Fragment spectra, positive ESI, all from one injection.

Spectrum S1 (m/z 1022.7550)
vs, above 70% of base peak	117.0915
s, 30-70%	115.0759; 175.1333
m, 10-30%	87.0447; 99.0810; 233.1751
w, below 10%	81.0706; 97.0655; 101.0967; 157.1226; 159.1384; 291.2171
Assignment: Tentatively CC(O)COC(C)COC(C)COC(C)COC(C)COC(C)COC(C)COC(C)COC(C)COC(C)COC(C)COC(C)COC(C)COC(C)COC(C)COC(C)COC(C)CO (C51H104O18, [M+NH4]+). Estimated probability 0.60. Elutes at 3.2 min.
Candidates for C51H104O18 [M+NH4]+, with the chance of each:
CC(O)COC(C)COC(C)COC(C)COC(C)COC(C)COC(C)COC(C)COC(C)COC(C)COC(C)COC(C)COC(C)COC(C)COC(C)COC(C)COC(C)CO (0.60)
something else (0.40)
Peaks:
291.2171: C15H31O5+
233.1751: C12H25O4+
175.1333: C9H19O3+
159.1384: C9H19O2+
157.1226: C9H17O2+
117.0915: C6H13O2+
115.0759: C6H11O2+
101.0967: C6H13O+
99.0810: C6H11O+
97.0655: C6H9O+
87.0447: C4H7O2+
81.0706: C6H9+

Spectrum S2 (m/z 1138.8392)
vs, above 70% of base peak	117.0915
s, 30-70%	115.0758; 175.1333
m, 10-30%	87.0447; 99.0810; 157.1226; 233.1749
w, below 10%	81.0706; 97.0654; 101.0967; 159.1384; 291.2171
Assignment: Tentatively CC(O)COC(C)COC(C)COC(C)COC(C)COC(C)COC(C)COC(C)COC(C)COC(C)COC(C)COC(C)COC(C)COC(C)COC(C)COC(C)COC(C)COC(C)COC(C)CO (C57H116O20, [M+NH4]+). Estimated probability 0.62. Elutes at 3.3 min.
Candidates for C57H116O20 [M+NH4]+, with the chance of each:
CC(O)COC(C)COC(C)COC(C)COC(C)COC(C)COC(C)COC(C)COC(C)COC(C)COC(C)COC(C)COC(C)COC(C)COC(C)COC(C)COC(C)COC(C)COC(C)CO (0.62)
something else (0.38)
Peaks:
291.2171: C15H31O5+
233.1749: C12H25O4+
175.1333: C9H19O3+
159.1384: C9H19O2+
157.1226: C9H17O2+
117.0915: C6H13O2+
115.0758: C6H11O2+
101.0967: C6H13O+
99.0810: C6H11O+
97.0654: C6H9O+
87.0447: C4H7O2+
81.0706: C6H9+

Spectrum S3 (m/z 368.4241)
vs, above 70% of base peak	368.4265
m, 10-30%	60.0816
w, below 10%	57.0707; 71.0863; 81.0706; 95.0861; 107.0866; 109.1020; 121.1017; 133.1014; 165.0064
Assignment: [M]+ of C25H54N; probably docosyl(trimethyl)azanium, CCCCCCCCCCCCCCCCCCCCCC[N+](C)(C)C or a near isomer. Class: Organonitrogen compounds. Estimated probability 0.71. Elutes at 4.0 min.
Candidates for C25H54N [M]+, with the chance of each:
docosyl(trimethyl)azanium, CCCCCCCCCCCCCCCCCCCCCC[N+](C)(C)C (0.71)
something else (0.29)
Peaks:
368.4265: C25H54N+ (precursor)
71.0863: C5H11+
60.0816: C3H10N+
57.0707: C4H9+

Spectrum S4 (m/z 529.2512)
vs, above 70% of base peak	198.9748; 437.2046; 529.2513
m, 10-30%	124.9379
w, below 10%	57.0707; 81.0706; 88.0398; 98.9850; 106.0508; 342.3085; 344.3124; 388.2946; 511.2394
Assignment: Small ions: 88.0398 C3H6NO2+, 57.0707 C4H9+. Elutes at 5.6 min.

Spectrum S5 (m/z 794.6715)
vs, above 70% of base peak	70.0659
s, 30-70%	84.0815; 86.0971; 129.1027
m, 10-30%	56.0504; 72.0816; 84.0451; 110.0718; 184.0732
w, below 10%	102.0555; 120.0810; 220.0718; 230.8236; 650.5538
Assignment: Small ions: 120.0810 C8H10N+, 110.0718 C5H8N3+, 102.0555 C4H8NO2+, 86.0971 C5H12N+, 84.0815 C5H10N+, 84.0451 C4H6NO+, 72.0816 C4H10N+, 70.0659 C4H8N+, 56.0504 C3H6N+. Elutes at 5.9 min.

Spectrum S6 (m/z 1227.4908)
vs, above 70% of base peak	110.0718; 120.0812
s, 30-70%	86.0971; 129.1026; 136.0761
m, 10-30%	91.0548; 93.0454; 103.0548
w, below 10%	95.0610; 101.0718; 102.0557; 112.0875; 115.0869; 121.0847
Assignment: Small ions: 120.0812 C8H10N+, 115.0869 C5H11N2O+, 112.0875 C5H10N3+, 110.0718 C5H8N3+, 103.0548 C8H7+, 102.0557 C4H8NO2+, 101.0718 C4H9N2O+, 95.0610 C5H7N2+, 93.0454 C5H5N2+, 91.0548 C7H7+, 86.0971 C5H12N+. Elutes at 6.0 min.

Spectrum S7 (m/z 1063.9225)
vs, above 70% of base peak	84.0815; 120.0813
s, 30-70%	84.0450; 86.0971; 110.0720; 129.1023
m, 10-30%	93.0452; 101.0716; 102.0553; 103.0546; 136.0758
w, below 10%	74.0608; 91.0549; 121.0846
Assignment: Small ions: 120.0813 C8H10N+, 110.0720 C5H8N3+, 103.0546 C8H7+, 102.0553 C4H8NO2+, 101.0716 C4H9N2O+, 93.0452 C5H5N2+, 91.0549 C7H7+, 86.0971 C5H12N+, 84.0815 C5H10N+, 84.0450 C4H6NO+, 74.0608 C3H8NO+. Elutes at 6.0 min.

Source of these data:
Sample origin: Mus musculus
Acquired on: Q Exactive Plus
Study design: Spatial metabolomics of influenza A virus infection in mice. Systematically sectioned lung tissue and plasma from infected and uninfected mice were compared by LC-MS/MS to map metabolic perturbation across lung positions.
Run details: extract: methanol-water then dichloromethane-methanol; material: lung tissue; method: C8 reverse phase, positive polarity, ddMS2, Q Exactive Plus; health: healthy; treatment: uninfected control; latitude and longitude as deposited: 35.19 N, 97.44 W
Study: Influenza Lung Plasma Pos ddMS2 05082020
